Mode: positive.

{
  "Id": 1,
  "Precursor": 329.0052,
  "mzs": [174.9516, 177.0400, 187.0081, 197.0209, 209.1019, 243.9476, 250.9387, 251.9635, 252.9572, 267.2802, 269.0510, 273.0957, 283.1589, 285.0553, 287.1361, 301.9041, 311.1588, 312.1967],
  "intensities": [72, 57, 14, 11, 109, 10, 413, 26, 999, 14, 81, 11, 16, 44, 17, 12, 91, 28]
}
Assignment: Likely inorganic or metal-containing ion. This scan alone may not settle the call. Estimated probability 0.78. RT 1.1 min.

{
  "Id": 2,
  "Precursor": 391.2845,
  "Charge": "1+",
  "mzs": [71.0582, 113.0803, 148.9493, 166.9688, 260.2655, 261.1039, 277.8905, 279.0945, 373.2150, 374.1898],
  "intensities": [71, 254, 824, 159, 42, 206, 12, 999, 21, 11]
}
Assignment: Tentative composition C24H39O4+. This scan alone may not settle the call. Some main peaks are unassigned, so the spectrum may be mixed. RT 1.2 min.

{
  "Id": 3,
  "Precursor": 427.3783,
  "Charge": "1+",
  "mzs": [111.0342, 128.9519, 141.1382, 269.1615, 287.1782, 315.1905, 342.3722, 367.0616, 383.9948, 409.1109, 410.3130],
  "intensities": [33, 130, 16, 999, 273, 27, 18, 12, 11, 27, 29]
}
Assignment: Ion formula C26H51O4+; adduct and structure open. This scan alone may not settle the call. Some main peaks are unassigned, so the spectrum may be mixed. RT 1.3 min.

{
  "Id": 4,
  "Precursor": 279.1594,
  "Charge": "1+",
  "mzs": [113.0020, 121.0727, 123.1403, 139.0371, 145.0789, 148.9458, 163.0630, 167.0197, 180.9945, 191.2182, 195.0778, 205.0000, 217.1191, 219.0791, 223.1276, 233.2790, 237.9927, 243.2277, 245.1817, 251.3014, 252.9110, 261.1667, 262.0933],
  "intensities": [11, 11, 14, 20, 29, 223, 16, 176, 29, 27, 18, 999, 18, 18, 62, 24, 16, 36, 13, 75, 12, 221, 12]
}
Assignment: Ion formula C16H23O4+; adduct and structure open. This scan alone may not settle the call. Some main peaks are unassigned, so the spectrum may be mixed. RT 0.3 min.

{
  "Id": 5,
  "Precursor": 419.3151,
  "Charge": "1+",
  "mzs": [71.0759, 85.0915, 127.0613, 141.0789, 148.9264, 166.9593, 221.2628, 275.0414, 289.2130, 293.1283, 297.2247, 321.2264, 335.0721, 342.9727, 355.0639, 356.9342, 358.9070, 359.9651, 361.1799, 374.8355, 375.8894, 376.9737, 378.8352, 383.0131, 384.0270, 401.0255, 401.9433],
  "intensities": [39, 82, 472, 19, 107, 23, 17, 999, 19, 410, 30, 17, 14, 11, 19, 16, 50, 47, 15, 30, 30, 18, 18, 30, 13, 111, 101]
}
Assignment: Tentative composition C26H43O4+. This scan alone may not settle the call. Some main peaks are unassigned, so the spectrum may be mixed. RT 0.2 min.

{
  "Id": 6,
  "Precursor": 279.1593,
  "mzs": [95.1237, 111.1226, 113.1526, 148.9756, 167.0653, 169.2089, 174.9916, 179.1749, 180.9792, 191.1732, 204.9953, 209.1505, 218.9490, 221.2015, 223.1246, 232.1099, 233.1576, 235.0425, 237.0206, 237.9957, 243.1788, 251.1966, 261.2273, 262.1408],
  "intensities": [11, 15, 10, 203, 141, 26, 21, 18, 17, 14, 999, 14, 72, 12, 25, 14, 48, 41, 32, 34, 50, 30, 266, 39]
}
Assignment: Ion formula C16H23O4+; adduct and structure open. This scan alone may not settle the call. Some main peaks are unassigned, so the spectrum may be mixed. RT 1.4 min.

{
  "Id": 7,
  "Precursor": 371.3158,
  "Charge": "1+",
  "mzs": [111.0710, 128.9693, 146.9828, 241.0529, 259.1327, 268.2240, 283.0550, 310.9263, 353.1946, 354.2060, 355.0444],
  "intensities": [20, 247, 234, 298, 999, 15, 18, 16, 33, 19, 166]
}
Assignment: Ion formula C22H43O4+; adduct and structure open. This scan alone may not settle the call. Some main peaks are unassigned, so the spectrum may be mixed. RT 1.2 min.

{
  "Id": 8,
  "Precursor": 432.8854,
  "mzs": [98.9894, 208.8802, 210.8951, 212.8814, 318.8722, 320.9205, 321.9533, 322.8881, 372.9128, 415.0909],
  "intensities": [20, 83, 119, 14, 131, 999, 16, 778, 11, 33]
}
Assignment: Likely inorganic or metal-containing ion. Estimated probability 0.80. RT 1.3 min.

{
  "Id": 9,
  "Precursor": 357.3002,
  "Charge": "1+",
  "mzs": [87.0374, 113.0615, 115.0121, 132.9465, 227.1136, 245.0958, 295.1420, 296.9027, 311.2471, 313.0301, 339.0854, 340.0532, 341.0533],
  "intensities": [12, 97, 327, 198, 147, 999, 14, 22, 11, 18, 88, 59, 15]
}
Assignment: Ion formula C21H41O4+; adduct and structure open. This scan alone may not settle the call. Some main peaks are unassigned, so the spectrum may be mixed. RT 1.2 min.

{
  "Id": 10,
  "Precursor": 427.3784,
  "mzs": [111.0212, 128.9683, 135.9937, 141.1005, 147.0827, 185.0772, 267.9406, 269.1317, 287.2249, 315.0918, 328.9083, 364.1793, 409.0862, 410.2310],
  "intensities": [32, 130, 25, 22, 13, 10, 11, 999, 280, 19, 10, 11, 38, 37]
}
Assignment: Ion formula C26H51O4+; adduct and structure open. This scan alone may not settle the call. Some main peaks are unassigned, so the spectrum may be mixed. RT 0.3 min.

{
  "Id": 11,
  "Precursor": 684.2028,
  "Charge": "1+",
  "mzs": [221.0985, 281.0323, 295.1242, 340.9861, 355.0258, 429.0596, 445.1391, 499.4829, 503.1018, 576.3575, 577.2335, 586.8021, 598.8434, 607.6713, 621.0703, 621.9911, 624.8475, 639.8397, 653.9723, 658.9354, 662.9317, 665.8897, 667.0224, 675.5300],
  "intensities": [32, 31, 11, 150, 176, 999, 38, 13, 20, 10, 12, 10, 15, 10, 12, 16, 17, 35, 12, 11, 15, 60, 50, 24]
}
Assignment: Likely siloxane background ion. This scan alone may not settle the call. Estimated probability 0.93. RT 0.6 min.

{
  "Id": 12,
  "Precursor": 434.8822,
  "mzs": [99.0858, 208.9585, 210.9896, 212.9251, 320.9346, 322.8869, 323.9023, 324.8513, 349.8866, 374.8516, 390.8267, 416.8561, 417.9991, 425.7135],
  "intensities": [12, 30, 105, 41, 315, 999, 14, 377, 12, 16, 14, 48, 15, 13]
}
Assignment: Likely inorganic or metal-containing ion. Estimated probability 0.65. RT 0.4 min.

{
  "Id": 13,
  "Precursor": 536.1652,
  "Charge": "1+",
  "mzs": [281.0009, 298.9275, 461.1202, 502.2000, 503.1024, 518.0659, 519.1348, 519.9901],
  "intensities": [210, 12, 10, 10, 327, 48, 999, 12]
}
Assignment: Likely siloxane background ion. This scan alone may not settle the call. Estimated probability 0.93. RT 0.4 min.

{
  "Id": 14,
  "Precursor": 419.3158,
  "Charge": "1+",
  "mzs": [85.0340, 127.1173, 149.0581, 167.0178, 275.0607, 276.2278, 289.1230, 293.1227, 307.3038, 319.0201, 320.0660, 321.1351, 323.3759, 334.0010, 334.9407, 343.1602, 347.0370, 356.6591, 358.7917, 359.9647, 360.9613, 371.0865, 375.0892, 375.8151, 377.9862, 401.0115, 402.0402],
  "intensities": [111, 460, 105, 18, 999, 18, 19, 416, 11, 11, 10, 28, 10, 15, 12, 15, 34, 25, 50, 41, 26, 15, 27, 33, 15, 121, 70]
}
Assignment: Tentative composition C26H43O4+. This scan alone may not settle the call. Some main peaks are unassigned, so the spectrum may be mixed. RT 1.3 min.

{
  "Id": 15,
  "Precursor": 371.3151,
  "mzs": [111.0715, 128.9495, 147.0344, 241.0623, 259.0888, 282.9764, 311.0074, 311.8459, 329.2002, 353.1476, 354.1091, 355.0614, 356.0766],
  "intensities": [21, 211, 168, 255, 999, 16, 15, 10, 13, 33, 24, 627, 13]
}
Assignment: Ion formula C22H43O4+; adduct and structure open. This scan alone may not settle the call. Some main peaks are unassigned, so the spectrum may be mixed. RT 0.2 min.

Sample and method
Sample origin: Homo sapiens
Acquired on: LTQ Orbitrap Velos
Study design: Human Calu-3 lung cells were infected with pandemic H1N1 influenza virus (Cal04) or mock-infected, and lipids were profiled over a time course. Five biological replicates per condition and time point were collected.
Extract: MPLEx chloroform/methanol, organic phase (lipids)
Treatment: mock infection
Method: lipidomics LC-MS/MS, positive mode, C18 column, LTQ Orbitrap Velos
Time: 12 h
Material: cultured lung cells, lipid extract
Strain: Calu-3
Data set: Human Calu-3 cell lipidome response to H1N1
Keywords: omics, lipidomics, H7N9
